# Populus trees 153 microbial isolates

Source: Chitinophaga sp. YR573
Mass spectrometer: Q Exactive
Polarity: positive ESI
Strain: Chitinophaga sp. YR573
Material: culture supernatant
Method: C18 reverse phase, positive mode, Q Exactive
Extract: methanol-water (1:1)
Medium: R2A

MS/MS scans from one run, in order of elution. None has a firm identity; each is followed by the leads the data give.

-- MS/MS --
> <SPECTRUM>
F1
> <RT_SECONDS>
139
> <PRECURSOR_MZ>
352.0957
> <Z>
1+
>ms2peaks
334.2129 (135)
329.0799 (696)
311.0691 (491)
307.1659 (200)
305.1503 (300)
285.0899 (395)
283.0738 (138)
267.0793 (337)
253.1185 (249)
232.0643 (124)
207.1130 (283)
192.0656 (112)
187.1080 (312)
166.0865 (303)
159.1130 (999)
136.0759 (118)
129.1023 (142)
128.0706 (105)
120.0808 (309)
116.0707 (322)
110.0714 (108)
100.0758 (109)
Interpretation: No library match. Formula: undetermined. Fragments with one fitting formula: 136.0759 C8H10NO+, 129.1023 C6H13N2O+, 128.0706 C6H10NO2+, 120.0808 C8H10N+, 116.0707 C5H10NO2+, 110.0714 C5H8N3+, 100.0758 C5H10NO+.

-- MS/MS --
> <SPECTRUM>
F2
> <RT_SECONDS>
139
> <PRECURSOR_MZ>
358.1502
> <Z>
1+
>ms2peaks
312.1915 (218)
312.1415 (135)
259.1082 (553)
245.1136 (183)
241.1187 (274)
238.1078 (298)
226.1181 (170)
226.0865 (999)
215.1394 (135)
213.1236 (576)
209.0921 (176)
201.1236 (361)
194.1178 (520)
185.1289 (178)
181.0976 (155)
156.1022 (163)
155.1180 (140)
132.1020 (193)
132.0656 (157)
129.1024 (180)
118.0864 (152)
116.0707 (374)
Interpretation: The ion is C16H24NO8+. This scan alone may not settle the call.

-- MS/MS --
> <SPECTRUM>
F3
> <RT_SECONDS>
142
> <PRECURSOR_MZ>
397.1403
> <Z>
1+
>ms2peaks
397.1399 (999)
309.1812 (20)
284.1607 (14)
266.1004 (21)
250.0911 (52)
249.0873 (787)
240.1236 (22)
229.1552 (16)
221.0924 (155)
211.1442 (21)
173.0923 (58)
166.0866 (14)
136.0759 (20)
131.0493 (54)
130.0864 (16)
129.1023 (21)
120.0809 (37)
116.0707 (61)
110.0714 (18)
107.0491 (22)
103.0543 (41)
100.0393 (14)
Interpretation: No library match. Formula: undetermined. Fragments with one fitting formula: 173.0923 C7H13N2O3+, 116.0707 C5H10NO2+, 103.0543 C8H7+.

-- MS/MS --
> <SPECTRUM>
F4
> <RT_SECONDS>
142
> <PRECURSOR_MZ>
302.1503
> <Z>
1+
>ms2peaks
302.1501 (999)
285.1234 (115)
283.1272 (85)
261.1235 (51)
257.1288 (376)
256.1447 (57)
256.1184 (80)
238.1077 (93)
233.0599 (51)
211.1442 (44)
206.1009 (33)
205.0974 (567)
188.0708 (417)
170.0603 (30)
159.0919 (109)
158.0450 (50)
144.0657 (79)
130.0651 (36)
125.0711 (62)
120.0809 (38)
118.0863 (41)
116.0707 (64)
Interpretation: Tentatively prolyltryptophan, O=C(O)C(Cc1c[nH]c2ccccc12)NC(=O)C1CCCN1 or a related isomer (C16H19N3O3, [M+H]+). Class: Carboxylic acids and derivatives.
Ranked candidates for C16H19N3O3 [M+H]+: prolyltryptophan, O=C(O)C(Cc1c[nH]c2ccccc12)NC(=O)C1CCCN1 (35%); none of these (65%)
Peaks: 116.0707 = C5H10NO2+; 118.0863 = C5H12NO2+; 120.0809 = C8H10N+; 125.0711 = C6H9N2O+; 130.0651 = C9H8N+; 144.0657 = C6H10NO3+; 159.0919 = C10H11N2+; 170.0603 = C11H8NO+; 188.0708 = C11H10NO2+; 205.0974 = C11H13N2O2+ (C5H7NO lost); 256.1447 = C15H18N3O+ (CH2O2 lost); 257.1288 = C15H17N2O2+ (CH3NO lost); 261.1235 = C14H17N2O3+ (C2H3N lost); 285.1234 = C16H17N2O3+ (NH3 lost); 302.1501 = C16H20N3O3+ precursor

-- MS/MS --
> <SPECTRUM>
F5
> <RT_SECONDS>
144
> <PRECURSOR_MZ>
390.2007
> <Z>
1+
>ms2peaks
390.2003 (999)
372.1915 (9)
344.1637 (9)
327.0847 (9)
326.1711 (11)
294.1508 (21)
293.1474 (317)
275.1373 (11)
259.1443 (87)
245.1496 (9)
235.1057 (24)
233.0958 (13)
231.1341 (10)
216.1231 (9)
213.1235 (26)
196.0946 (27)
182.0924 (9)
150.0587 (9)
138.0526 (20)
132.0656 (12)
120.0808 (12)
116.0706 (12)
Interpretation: Ion formula probably C18H29N3NaO5+. Another ion of the same compound would help confirm this.
Peaks: 138.0526 = C5H9NNaO2+; 196.0946 = C8H15NNaO3+; 213.1235 = C10H17N2O3+; 233.0958 = C17H13O+; 235.1057 = C10H16N2NaO3+; 259.1443 = C15H19N2O2+; 293.1474 = C13H22N2NaO4+ (C5H7NO lost); 390.2003 = C18H29N3NaO5+ precursor

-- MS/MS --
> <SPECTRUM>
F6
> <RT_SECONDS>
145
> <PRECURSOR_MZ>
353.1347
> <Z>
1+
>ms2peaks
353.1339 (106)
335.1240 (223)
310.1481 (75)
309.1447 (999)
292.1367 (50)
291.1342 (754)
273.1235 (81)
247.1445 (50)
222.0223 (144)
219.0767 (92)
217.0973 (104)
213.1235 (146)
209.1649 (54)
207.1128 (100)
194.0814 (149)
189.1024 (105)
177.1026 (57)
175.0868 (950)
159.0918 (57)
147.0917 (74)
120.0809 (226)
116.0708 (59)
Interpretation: Tentatively Cc1cc2nc(C(=O)O)c(=O)n(CC(O)C(O)C(O)CO)c2cc1C (C16H20N2O7, [M+H]+). Class: Diazanaphthalenes.
Ranked candidates for C16H20N2O7 [M+H]+: Cc1cc2nc(C(=O)O)c(=O)n(CC(O)C(O)C(O)CO)c2cc1C (69%); none of these (31%)
Peaks: 116.0708 = C5H10NO2+; 120.0809 = C8H10N+; 147.0917 = C9H11N2+; 159.0918 = C10H11N2+; 175.0868 = C10H11N2O+; 177.1026 = C10H13N2O+; 189.1024 = C11H13N2O+; 194.0814 = C10H12NO3+; 207.1128 = C11H15N2O2+; 213.1235 = C10H17N2O3+; 217.0973 = C12H13N2O2+; 219.0767 = C11H11N2O3+; 247.1445 = C14H19N2O2+; 273.1235 = C15H17N2O3+ (CH4O4 lost); 291.1342 = C15H19N2O4+ (CH2O3 lost); 309.1447 = C15H21N2O5+ (CO2 lost); 335.1240 = C16H19N2O6+ (H2O lost); 353.1339 = C16H21N2O7+ precursor

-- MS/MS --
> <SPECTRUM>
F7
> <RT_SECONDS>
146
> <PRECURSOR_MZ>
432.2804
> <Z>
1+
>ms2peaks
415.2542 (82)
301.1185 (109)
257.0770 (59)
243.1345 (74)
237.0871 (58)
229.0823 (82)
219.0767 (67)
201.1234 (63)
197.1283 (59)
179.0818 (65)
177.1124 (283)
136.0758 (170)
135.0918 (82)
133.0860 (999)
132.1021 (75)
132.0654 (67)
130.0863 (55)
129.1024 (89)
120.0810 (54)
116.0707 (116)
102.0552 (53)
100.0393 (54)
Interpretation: Likely Nonaethylene glycol, OCCOCCOCCOCCOCCOCCOCCOCCOCCO or a close isomer (C18H38O10, [M+NH4]+). Class: Organooxygen compounds. This scan alone may not settle the call.
Ranked candidates for C18H38O10 [M+NH4]+: Nonaethylene glycol, OCCOCCOCCOCCOCCOCCOCCOCCOCCO (34%); none of these (66%)
Peaks: 133.0860 = C6H13O3+; 177.1124 = C8H17O4+; 415.2542 = C18H39O10+ (NH3 lost)

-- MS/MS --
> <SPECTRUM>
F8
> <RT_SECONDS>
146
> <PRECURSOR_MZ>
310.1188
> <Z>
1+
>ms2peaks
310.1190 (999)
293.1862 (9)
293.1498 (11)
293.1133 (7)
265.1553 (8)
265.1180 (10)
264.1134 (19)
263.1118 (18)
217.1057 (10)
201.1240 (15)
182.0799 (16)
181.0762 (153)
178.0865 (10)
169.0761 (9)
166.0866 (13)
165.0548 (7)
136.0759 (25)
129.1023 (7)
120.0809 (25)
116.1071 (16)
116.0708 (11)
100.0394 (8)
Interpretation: Ion formula probably C17H16N3O3+.
Peaks: 100.0394 = C4H6NO2+; 116.0708 = C5H10NO2+; 120.0809 = C8H10N+; 136.0759 = C8H10NO+; 165.0548 = C9H9O3+; 166.0866 = C9H12NO2+; 169.0761 = C11H9N2+; 178.0865 = C10H12NO2+; 181.0762 = C12H9N2+; 264.1134 = C16H14N3O+ (CH2O2 lost); 310.1190 = C17H16N3O3+ precursor

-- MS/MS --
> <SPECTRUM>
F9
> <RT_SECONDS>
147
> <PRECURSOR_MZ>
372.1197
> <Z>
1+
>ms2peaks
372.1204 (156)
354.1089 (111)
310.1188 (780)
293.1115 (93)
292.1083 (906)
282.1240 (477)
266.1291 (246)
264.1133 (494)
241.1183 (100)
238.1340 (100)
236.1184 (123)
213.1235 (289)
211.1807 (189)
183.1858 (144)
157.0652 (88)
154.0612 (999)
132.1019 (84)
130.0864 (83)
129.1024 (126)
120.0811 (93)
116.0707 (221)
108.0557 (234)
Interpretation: Ion C18H18N3O6+, likely [M+H]+ of C18H17N3O6; structure open.
Peaks: 108.0557 = C5H6N3+; 116.0707 = C5H10NO2+; 120.0811 = C8H10N+; 130.0864 = C6H12NO2+; 154.0612 = C6H8N3O2+; 157.0652 = C11H9O+; 236.1184 = C15H14N3+; 238.1340 = C15H16N3+; 264.1133 = C16H14N3O+; 266.1291 = C16H16N3O+; 282.1240 = C16H16N3O2+ (C2H2O4 lost); 292.1083 = C17H14N3O2+ (CH4O4 lost); 310.1188 = C17H16N3O3+ (CH2O3 lost); 354.1089 = C18H16N3O5+ (H2O lost); 372.1204 = C18H18N3O6+ precursor

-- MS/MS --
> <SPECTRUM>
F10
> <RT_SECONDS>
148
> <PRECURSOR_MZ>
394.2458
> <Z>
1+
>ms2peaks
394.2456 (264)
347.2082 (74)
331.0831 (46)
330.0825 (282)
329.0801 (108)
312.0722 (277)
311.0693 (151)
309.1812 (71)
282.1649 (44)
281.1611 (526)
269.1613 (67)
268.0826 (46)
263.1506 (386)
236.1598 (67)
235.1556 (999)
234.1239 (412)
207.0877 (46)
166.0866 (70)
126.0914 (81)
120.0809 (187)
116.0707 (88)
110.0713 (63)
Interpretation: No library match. Formula: undetermined. Fragments with one fitting formula: 126.0914 C7H12NO+, 120.0809 C8H10N+, 116.0707 C5H10NO2+, 110.0713 C5H8N3+.

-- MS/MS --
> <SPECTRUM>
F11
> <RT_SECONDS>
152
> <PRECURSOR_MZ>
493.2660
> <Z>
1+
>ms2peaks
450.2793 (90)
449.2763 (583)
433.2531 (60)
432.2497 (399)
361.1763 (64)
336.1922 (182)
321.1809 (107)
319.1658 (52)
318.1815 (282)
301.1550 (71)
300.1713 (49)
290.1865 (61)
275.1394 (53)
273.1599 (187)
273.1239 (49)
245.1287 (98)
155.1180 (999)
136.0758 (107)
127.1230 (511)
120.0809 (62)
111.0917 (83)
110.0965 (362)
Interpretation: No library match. Candidate ion formulas, none certain: C24H37N4O7+, score 0.28. Neutral losses: CO2 to 449.2763. Fragments with one fitting formula: 155.1180 C8H15N2O+, 136.0758 C8H10NO+, 127.1230 C7H15N2+, 120.0809 C8H10N+, 111.0917 C6H11N2+, 110.0965 C7H12N+.

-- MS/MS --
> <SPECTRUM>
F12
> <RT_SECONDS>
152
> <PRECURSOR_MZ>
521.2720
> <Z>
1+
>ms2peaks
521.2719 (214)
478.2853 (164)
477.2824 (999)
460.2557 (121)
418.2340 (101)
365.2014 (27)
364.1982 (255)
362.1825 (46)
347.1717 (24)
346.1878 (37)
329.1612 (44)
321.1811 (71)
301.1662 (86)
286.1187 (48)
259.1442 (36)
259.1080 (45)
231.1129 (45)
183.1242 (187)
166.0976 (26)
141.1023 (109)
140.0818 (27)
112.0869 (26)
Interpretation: Ion formula probably C24H37N6O7+.
Peaks: 141.1023 = C7H13N2O+; 183.1242 = C8H15N4O+; 231.1129 = C13H15N2O2+; 259.1080 = C14H15N2O3+; 286.1187 = C15H16N3O3+; 301.1662 = C16H21N4O2+; 321.1811 = C17H25N2O4+; 362.1825 = C17H24N5O4+; 364.1982 = C17H26N5O4+; 418.2340 = C22H32N3O5+; 460.2557 = C23H34N5O5+ (CH3NO2 lost); 477.2824 = C23H37N6O5+ (CO2 lost); 521.2719 = C24H37N6O7+ precursor

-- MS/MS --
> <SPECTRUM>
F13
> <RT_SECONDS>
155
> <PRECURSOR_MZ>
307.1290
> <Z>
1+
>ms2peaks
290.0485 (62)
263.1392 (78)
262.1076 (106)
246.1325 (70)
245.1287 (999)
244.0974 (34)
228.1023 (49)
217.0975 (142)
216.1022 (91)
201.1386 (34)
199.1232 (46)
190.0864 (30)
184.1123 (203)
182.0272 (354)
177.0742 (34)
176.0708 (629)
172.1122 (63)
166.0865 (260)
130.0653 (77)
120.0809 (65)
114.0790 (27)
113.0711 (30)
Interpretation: Ion C15H19N2O5+, likely [M+H]+ of C15H18N2O5; structure open.
Ranked candidates for C15H18N2O5 [M+H]+: O=C(O)C(Cc1ccccc1)NC(=O)C1CCCN1C(=O)O (27%); Carbobenzoxyglycyl-proline, O=C(NCC(=O)N1CCCC1C(=O)O)OCc1ccccc1 (6%); none of these (67%)
Peaks: 120.0809 = C8H10N+; 130.0653 = C9H8N+; 166.0865 = C9H12NO2+; 172.1122 = C12H14N+; 176.0708 = C10H10NO2+; 184.1123 = C13H14N+; 199.1232 = C13H15N2+; 216.1022 = C13H14NO2+ (C2H5NO3 lost); 217.0975 = C12H13N2O2+ (C3H6O3 lost); 228.1023 = C14H14NO2+ (CH5NO3 lost); 245.1287 = C14H17N2O2+ (CH2O3 lost); 262.1076 = C14H16NO4+ (CH3NO lost); 263.1392 = C14H19N2O3+ (CO2 lost)

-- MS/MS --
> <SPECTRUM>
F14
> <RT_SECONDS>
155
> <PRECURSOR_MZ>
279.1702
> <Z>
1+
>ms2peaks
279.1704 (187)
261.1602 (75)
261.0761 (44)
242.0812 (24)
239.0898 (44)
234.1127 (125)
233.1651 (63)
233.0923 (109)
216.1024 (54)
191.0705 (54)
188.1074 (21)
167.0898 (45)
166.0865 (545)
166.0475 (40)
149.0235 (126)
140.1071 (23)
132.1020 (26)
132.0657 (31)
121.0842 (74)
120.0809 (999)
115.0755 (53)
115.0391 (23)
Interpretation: Tentatively H-Leu-Phe-OH, CC(C)CC(N)C(=O)NC(Cc1ccccc1)C(=O)O or a related isomer (C15H22N2O3, [M+H]+). Class: Carboxylic acids and derivatives.
Peaks: 115.0755 = C6H11O2+; 120.0809 = C8H10N+; 149.0235 = C8H5O3+; 166.0865 = C9H12NO2+; 191.0705 = C11H11O3+ (C4H12N2 lost); 216.1024 = C13H14NO2+ (C2H9NO lost); 233.1651 = C14H21N2O+ (CH2O2 lost); 234.1127 = C13H16NO3+ (C2H7N lost); 261.1602 = C15H21N2O2+ (H2O lost); 279.1704 = C15H23N2O3+ precursor

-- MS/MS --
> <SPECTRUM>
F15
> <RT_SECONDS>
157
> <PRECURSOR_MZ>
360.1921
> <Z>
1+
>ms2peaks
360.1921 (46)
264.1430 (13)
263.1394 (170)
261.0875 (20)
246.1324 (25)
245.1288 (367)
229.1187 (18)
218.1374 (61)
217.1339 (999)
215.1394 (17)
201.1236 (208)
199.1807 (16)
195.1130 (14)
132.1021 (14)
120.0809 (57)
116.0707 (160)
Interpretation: Likely Pro-Phe-Pro, O=C(NC(Cc1ccccc1)C(=O)N1CCCC1C(=O)O)C1CCCN1 or a close isomer (C19H25N3O4, [M+H]+). Class: Polypeptides.
Ranked candidates for C19H25N3O4 [M+H]+: Pro-Phe-Pro, O=C(NC(Cc1ccccc1)C(=O)N1CCCC1C(=O)O)C1CCCN1 (73%); Phe-Pro-Pro, NC(Cc1ccccc1)C(=O)N1CCCC1C(=O)N1CCCC1C(=O)O (8%); none of these (19%)
Peaks: 116.0707 = C5H10NO2+; 120.0809 = C8H10N+; 201.1236 = C9H17N2O3+; 217.1339 = C13H17N2O+; 245.1288 = C14H17N2O2+; 263.1394 = C14H19N2O3+ (C5H7NO lost); 360.1921 = C19H26N3O4+ precursor

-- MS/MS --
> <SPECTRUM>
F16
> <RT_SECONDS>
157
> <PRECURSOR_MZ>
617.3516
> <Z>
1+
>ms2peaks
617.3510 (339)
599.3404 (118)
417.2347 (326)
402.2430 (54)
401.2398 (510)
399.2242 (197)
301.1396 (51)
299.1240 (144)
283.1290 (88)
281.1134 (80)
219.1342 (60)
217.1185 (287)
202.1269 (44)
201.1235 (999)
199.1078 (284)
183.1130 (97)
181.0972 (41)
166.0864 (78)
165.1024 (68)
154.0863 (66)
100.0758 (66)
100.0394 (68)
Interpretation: Tentatively O=C1CCC(=O)N(O)CCCCCNC(=O)CCC(=O)N(O)CCCCCN(O)C(=O)CCC(=O)N(O)CCCCCN1 or a related isomer (C27H48N6O10, [M+H]+). Class: Macrolactams.
Peaks: 100.0394 = C4H6NO2+; 100.0758 = C5H10NO+; 154.0863 = C8H12NO2+; 165.1024 = C9H13N2O+; 166.0864 = C9H12NO2+; 181.0972 = C9H13N2O2+; 183.1130 = C9H15N2O2+; 199.1078 = C9H15N2O3+; 201.1235 = C9H17N2O3+; 217.1185 = C9H17N2O4+; 219.1342 = C9H19N2O4+; 281.1134 = C13H17N2O5+; 283.1290 = C13H19N2O5+; 299.1240 = C13H19N2O6+; 301.1396 = C13H21N2O6+; 417.2347 = C18H33N4O7+; 599.3404 = C27H47N6O9+ (H2O lost); 617.3510 = C27H49N6O10+ precursor

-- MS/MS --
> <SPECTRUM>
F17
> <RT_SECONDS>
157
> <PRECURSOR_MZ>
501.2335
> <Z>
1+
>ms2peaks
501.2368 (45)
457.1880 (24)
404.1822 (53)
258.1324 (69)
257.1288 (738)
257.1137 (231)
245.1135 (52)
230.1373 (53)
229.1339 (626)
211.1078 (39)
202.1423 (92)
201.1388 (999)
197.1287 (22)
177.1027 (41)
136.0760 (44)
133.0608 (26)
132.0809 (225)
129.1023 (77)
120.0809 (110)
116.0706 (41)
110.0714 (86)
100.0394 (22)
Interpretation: Ion formula probably C25H33N4O7+.
Peaks: 110.0714 = C5H8N3+; 116.0706 = C5H10NO2+; 120.0809 = C8H10N+; 129.1023 = C6H13N2O+; 132.0809 = C9H10N+; 136.0760 = C8H10NO+; 177.1027 = C10H13N2O+; 201.1388 = C13H17N2+; 229.1339 = C14H17N2O+; 245.1135 = C10H17N2O5+; 257.1137 = C11H17N2O5+; 257.1288 = C15H17N2O2+; 404.1822 = C20H26N3O6+ (C5H7NO lost); 501.2368 = C25H33N4O7+ precursor

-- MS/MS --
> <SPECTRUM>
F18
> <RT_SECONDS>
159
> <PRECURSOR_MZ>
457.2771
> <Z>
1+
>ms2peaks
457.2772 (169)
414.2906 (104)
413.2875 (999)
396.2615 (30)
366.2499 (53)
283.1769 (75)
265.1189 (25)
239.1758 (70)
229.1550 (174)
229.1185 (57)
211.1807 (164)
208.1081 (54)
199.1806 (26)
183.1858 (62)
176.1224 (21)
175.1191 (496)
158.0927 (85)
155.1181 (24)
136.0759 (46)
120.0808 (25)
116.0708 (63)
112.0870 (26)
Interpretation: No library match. Candidate ion formulas, none certain: C20H37N6O6+, score 0.27. Neutral losses: CO2 to 413.2875. Fragments with one fitting formula: 158.0927 C6H12N3O2+, 116.0708 C5H10NO2+.

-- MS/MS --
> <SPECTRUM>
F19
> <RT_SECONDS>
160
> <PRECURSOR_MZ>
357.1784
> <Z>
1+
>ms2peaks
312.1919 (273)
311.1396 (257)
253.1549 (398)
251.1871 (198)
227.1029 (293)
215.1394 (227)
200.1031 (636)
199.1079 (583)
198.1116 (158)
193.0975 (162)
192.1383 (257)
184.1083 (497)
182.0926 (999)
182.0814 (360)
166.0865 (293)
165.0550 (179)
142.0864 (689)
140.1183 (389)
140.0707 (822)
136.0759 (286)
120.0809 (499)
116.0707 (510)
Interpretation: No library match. Formula: undetermined. Fragments with one fitting formula: 142.0864 C7H12NO2+, 140.1183 C7H14N3+, 140.0707 C7H10NO2+, 136.0759 C8H10NO+, 120.0809 C8H10N+, 116.0707 C5H10NO2+.

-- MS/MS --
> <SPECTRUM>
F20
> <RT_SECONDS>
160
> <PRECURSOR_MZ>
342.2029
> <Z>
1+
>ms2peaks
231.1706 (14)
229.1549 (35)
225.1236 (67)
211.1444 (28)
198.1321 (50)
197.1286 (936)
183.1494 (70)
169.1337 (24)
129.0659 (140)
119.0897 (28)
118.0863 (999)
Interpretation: Ion formula probably C16H28N3O5+.
Peaks: 118.0863 = C5H12NO2+; 129.0659 = C5H9N2O2+; 183.1494 = C10H19N2O+; 197.1286 = C10H17N2O2+; 225.1236 = C11H17N2O3+

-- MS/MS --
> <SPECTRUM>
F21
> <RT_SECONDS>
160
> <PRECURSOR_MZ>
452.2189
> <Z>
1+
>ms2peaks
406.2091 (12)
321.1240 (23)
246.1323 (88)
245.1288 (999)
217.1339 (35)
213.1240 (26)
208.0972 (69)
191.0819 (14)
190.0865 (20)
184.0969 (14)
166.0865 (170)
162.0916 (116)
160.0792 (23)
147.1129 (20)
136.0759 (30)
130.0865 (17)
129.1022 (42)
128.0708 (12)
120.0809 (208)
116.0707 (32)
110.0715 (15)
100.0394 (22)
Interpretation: Ion formula probably C25H30N3O5+.
Peaks: 120.0809 = C8H10N+; 129.1022 = C6H13N2O+; 162.0916 = C10H12NO+; 166.0865 = C9H12NO2+; 208.0972 = C11H14NO3+; 245.1288 = C14H17N2O2+

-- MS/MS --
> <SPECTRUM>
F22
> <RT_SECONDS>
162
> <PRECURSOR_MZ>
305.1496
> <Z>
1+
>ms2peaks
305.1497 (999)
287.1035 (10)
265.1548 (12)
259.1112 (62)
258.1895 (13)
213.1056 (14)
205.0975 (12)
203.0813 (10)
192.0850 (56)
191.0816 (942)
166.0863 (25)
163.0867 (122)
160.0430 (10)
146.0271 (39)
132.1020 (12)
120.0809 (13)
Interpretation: Ion C16H21N2O4+, likely [M+H]+ of C16H20N2O4; structure open. This scan alone may not settle the call.
Peaks: 163.0867 = C9H11N2O+; 191.0816 = C10H11N2O2+; 305.1497 = C16H21N2O4+ precursor
